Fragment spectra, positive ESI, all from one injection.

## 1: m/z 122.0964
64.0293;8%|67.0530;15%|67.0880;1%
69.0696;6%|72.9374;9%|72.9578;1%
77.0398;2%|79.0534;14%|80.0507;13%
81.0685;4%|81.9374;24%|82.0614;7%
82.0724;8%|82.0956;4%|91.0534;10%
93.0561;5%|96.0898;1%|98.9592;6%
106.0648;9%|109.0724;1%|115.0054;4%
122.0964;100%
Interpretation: Likely formula C8H11N ([M+H]+, ion C8H12N+). Eluted at 9.2 min.

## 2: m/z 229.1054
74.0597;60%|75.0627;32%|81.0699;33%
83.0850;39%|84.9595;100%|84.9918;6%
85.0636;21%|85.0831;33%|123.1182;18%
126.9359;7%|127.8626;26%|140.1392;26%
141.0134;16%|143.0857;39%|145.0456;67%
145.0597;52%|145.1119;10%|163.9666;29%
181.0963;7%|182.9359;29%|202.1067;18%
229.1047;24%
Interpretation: Fragments with one fitting formula: 143.0857 C11H11+, 83.0850 C6H11+, 81.0699 C6H9+, 74.0597 C3H8NO+. Eluted at 9.5 min.

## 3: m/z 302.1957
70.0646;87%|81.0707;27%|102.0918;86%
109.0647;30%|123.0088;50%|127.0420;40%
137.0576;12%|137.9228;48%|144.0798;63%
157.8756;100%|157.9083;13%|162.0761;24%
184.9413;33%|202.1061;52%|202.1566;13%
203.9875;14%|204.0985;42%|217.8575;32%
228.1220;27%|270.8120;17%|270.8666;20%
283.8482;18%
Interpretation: Best ion formula, uncertain: C15H28NO5+. Eluted at 9.1 min.
Peak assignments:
  70.0646 C4H8N+
  81.0707 C6H9+
  102.0918 C5H12NO+
  109.0647 C7H9O+ loss of C8H19NO4
  127.0420 C9H5N+•
  144.0798 C10H10N+ loss of C5H18O5
  162.0761 C6H12NO4+ loss of C9H16O
  202.1061 C9H16NO4+ loss of C6H12O
  228.1220 C11H18NO4+ loss of C4H10O

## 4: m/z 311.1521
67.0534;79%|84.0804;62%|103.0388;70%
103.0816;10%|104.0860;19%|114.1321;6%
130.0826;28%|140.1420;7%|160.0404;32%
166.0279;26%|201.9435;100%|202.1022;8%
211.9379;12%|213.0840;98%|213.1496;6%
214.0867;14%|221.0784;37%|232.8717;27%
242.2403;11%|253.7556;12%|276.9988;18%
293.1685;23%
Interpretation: Fragments with one fitting formula: 103.0388 C4H7O3+, 84.0804 C5H10N+, 67.0534 C5H7+. Eluted at 9.5 min.

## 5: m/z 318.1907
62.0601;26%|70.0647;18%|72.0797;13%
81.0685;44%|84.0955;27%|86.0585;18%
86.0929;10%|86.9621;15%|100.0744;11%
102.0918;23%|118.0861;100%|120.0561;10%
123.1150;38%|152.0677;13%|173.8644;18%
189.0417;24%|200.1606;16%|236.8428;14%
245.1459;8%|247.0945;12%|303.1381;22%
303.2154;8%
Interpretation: Fragments with one fitting formula: 118.0861 C5H12NO2+, 102.0918 C5H12NO+, 70.0647 C4H8N+, 62.0601 C2H8NO+. Eluted at 9.3 min.

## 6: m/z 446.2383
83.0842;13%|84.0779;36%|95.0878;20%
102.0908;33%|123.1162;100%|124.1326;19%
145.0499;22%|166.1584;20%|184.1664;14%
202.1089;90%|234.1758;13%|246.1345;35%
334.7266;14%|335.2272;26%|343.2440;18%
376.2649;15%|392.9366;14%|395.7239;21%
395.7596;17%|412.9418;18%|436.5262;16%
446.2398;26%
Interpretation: Fragments with one fitting formula: 166.1584 C11H20N+, 123.1162 C9H15+. Eluted at 9.5 min.

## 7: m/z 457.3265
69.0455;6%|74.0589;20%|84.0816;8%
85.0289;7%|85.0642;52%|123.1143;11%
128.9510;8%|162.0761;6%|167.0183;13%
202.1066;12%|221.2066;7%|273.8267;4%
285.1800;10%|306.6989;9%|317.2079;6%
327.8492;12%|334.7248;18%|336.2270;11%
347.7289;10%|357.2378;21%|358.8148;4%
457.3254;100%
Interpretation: Fragments with one fitting formula: 85.0289 C4H5O2+, 84.0816 C5H10N+, 69.0455 C3H5N2+. Eluted at 9.4 min.

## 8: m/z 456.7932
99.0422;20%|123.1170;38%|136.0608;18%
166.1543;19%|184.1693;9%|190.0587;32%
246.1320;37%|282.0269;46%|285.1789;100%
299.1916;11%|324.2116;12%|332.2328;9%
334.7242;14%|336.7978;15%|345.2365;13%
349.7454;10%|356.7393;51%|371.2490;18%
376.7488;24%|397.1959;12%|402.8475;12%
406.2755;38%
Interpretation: Fragments with one fitting formula: 123.1170 C9H15+. Eluted at 9.6 min.

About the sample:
Source: Homo sapiens
Acquired on: 6540 Q-TOF LC/MS
Study design: Human MAIT cells from healthy donors were stimulated for 16 h with cytokines (IL-12/IL-18), anti-CD3/CD28 antibodies or both, and compared with unstimulated cells. The study asks how TCR-dependent and TCR-independent stimulation change the intracellular metabolome.
Material: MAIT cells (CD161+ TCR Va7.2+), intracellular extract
Treatment: IL-12/IL-18 cytokines
Time: 16 h
Title: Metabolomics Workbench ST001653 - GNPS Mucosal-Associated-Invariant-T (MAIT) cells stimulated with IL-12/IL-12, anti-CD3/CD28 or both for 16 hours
